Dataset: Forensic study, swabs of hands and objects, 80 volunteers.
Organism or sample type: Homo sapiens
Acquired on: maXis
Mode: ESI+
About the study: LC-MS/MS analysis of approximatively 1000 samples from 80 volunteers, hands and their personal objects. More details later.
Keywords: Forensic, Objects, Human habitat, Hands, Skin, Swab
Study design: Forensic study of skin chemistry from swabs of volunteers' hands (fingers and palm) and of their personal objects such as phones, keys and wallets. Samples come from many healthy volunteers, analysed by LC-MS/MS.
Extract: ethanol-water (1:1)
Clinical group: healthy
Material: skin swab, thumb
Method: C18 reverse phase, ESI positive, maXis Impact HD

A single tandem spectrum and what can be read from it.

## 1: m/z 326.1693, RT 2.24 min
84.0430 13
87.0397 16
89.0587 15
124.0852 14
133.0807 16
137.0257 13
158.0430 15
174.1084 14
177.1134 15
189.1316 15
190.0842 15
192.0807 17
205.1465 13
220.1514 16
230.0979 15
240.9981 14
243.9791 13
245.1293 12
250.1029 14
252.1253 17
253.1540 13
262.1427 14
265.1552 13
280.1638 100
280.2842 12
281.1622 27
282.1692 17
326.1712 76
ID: Best ion formula, uncertain: C15H24N3O5+. This spectrum alone may not be enough to confirm it.
